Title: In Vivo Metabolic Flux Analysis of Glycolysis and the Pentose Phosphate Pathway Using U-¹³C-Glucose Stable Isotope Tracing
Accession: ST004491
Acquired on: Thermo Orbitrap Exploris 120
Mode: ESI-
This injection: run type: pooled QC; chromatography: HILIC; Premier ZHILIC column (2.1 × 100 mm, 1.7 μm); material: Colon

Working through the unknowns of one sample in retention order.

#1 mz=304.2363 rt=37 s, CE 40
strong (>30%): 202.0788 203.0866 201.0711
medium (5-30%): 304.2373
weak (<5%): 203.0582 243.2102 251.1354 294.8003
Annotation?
Ion formula probably C20H31O2-. The selected precursor is its M+1 isotope peak.

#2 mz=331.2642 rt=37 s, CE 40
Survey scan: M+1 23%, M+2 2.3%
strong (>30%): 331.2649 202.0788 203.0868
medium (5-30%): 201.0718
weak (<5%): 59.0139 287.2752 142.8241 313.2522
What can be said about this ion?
Composition C22H35O2-; not identified further. Much of the strong signal is not assigned to this ion.

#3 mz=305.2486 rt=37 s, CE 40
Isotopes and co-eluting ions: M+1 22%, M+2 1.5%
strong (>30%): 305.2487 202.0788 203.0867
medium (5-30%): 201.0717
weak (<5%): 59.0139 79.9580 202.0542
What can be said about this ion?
Ion C20H33O2-, likely [M-H]- of C20H34O2; structure open. Much of the strong signal is not assigned to this ion.

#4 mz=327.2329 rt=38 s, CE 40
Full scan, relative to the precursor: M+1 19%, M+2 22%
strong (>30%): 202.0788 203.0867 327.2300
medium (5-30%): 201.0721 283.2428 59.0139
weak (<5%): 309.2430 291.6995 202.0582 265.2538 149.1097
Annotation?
Composition C22H31O2-; not identified further. May be an in-source fragment. Much of the strong signal is not assigned to this ion.

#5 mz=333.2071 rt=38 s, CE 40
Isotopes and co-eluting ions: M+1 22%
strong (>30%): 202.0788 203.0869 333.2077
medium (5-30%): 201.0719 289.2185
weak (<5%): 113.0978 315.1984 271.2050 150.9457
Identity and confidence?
Ion formula probably C20H29O4-. Much of the strong signal is not assigned to this ion.

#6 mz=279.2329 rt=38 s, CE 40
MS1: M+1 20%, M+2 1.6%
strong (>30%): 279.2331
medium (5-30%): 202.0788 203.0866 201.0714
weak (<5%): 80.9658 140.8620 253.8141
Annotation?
Ion formula probably C18H31O2-.

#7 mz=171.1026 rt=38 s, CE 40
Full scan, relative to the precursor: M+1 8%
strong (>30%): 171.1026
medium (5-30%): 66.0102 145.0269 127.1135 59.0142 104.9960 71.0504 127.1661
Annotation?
Ion formula probably C9H15O3-.

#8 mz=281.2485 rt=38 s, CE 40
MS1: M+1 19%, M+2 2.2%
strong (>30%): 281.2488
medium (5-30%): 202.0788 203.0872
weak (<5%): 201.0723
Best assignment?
Composition C18H33O2-; not identified further.

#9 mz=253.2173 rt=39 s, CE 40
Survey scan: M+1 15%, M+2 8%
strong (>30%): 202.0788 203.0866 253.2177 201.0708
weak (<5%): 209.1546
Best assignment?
Ion C16H29O2-, likely [M-H]- of C16H30O2; structure open. Much of the strong signal is not assigned to this ion.

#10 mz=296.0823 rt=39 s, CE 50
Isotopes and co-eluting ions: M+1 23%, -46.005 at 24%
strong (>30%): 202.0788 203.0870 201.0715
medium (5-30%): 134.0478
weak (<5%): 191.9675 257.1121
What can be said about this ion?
Composition C11H14N5O3S-; not identified further. This scan alone may not settle the call.

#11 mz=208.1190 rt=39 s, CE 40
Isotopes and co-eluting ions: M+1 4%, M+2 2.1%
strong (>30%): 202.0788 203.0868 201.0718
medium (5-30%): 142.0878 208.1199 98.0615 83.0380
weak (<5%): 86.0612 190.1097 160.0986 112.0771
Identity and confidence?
Ion formula probably C8H18NO5-. Much of the strong signal is not assigned to this ion.

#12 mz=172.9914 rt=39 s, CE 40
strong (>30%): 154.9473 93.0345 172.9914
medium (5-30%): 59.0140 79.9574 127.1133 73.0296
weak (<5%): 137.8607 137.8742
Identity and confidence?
Composition C6H5O4S-; not identified further. This scan alone may not settle the call. The spectrum may be mixed.

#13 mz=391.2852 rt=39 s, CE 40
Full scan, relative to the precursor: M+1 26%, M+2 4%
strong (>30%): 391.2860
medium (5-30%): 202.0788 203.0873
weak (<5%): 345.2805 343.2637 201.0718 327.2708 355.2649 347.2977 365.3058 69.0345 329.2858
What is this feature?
Composition C24H39O4-; not identified further.

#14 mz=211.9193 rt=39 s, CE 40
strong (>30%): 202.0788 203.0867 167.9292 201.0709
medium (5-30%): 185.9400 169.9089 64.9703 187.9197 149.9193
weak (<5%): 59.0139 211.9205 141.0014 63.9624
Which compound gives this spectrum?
Reads as inorganic or metal-containing ion. (p = 0.80)

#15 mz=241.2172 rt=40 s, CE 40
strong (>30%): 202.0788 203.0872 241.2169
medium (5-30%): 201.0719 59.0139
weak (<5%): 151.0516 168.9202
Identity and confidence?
Composition C15H29O2-; not identified further. Much of the strong signal is not assigned to this ion. The spectrum may be mixed.
